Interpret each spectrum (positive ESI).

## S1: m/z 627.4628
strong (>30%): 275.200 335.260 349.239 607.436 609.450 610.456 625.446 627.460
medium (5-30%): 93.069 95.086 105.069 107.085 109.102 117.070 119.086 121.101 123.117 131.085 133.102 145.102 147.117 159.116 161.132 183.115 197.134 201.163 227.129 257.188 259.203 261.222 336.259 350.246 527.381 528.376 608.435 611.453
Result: Ion formula probably C39H63O6+. This scan alone may not settle the call. Retention time: 569 s.

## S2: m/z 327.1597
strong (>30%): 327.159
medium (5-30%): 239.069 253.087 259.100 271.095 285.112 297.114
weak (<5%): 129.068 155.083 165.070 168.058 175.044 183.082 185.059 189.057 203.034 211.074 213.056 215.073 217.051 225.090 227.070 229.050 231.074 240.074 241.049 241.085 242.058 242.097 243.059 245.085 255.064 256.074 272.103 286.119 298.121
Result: Ion C20H23O4+, likely [M+H]+ of C20H22O4; structure open. Retention time: 569 s.

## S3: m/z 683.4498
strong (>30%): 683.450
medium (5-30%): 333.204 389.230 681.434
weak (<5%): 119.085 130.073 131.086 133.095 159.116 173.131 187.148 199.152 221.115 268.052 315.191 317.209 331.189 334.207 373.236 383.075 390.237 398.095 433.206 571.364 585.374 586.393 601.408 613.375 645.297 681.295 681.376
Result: Ion C39H64NaO8+, likely [M+Na]+ of C39H64O8; structure open. Retention time: 570 s.

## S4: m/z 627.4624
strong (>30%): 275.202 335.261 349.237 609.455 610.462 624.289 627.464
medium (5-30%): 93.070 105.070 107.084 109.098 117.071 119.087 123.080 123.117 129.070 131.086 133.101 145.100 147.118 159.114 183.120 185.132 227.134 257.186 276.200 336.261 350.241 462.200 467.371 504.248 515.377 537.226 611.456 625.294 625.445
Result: The ion is C39H63O6+. This scan alone may not settle the call. Retention time: 571 s.

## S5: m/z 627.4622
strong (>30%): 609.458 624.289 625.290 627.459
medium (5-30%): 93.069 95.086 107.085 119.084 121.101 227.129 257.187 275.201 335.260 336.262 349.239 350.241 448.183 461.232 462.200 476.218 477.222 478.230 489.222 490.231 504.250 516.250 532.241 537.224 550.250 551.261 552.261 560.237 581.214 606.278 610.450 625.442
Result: Ion formula probably C39H63O6+. This scan alone may not settle the call. Some main peaks are unassigned, so the spectrum may be mixed. Retention time: 572 s.

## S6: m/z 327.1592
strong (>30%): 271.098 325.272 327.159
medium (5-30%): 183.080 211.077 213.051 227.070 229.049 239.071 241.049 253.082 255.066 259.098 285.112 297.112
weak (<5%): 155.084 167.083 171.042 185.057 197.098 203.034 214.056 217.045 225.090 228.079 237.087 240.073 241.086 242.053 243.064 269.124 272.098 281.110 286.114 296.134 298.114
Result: The ion is C20H23O4+. Retention time: 572 s.

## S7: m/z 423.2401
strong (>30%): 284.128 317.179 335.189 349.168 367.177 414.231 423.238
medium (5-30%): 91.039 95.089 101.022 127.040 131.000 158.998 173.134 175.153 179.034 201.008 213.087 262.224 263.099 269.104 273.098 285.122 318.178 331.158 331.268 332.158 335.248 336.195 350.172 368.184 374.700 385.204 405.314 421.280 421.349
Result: Mass differences fit C4H8 to 367.177. By mass alone: 91.039 C3H7O3+. Retention time: 572 s.

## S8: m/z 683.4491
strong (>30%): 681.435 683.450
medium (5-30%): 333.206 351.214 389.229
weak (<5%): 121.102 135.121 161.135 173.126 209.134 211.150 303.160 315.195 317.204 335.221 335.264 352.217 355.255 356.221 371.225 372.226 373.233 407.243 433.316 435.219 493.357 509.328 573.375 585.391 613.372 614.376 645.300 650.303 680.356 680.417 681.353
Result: Ion formula probably C39H64NaO8+. This scan alone may not settle the call. Retention time: 574 s.

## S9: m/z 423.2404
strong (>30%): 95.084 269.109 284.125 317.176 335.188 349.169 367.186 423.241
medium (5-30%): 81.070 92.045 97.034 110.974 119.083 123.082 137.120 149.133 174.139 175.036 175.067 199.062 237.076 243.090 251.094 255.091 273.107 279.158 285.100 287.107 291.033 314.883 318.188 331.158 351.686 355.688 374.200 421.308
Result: By mass alone: 149.133 C11H17+, 81.070 C6H9+. Retention time: 574 s.

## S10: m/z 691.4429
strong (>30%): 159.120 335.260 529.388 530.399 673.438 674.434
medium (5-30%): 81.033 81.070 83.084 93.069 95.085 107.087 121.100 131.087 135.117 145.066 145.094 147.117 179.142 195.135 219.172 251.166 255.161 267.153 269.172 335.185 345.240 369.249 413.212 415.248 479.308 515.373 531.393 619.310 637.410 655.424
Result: Ion formula probably C39H63O10+. Retention time: 576 s.

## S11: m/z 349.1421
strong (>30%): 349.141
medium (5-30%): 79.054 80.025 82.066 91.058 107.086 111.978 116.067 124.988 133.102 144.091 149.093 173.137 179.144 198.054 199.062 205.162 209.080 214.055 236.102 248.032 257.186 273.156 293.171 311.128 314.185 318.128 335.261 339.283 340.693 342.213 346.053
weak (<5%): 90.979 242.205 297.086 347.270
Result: By mass alone: 133.102 C10H13+, 107.086 C8H11+, 79.054 C6H7+. Retention time: 576 s.

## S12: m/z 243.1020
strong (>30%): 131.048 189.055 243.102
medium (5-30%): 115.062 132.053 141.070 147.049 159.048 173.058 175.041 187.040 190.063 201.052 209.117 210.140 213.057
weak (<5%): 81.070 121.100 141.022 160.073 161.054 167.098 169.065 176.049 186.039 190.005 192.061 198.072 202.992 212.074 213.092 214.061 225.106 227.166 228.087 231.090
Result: The ion is C15H15O3+. This scan alone may not settle the call. Retention time: 577 s.
Candidates, with the chance of each: Meranzin, COc1ccc2ccc(=O)oc2c1CC(O)C(C)(C)O as [M+H-2H2O]+: 0.13 | Micromarin F, COc1ccc2ccc(=O)oc2c1CC=C(C)CO as [M+H-H2O]+: 0.06 | Auraptenol, C=C(C)C(O)Cc1c(OC)ccc2ccc(=O)oc12 as [M+H-H2O]+: 0.04 | something else: 0.77

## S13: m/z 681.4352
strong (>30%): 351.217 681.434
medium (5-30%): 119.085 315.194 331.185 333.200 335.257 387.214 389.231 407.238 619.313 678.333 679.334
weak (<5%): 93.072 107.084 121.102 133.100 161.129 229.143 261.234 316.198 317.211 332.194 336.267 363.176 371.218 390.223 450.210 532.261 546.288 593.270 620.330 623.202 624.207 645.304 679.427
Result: Ion formula probably C39H62NaO8+. This scan alone may not settle the call. Retention time: 577 s.

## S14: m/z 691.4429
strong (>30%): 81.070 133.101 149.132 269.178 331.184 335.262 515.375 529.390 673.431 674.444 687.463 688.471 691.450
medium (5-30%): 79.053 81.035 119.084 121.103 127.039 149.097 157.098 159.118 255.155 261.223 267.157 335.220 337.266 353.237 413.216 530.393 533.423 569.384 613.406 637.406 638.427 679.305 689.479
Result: Ion formula probably C39H63O10+. This scan alone may not settle the call. Retention time: 578 s.

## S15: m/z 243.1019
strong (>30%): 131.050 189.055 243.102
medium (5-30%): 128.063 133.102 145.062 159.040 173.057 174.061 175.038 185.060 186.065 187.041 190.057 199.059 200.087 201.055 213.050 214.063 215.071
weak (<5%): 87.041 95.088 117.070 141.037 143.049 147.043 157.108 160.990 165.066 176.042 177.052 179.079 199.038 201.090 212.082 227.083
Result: The ion is C15H15O3+. This scan alone may not settle the call. Retention time: 578 s.
Candidates for C15H16O4 [M+H-H2O]+, with the chance of each: Auraptenol, C=C(C)C(O)Cc1c(OC)ccc2ccc(=O)oc12: 0.19 | something else: 0.81

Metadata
Organism: Citrus sinensis
MS platform: maXis 4G
Preparation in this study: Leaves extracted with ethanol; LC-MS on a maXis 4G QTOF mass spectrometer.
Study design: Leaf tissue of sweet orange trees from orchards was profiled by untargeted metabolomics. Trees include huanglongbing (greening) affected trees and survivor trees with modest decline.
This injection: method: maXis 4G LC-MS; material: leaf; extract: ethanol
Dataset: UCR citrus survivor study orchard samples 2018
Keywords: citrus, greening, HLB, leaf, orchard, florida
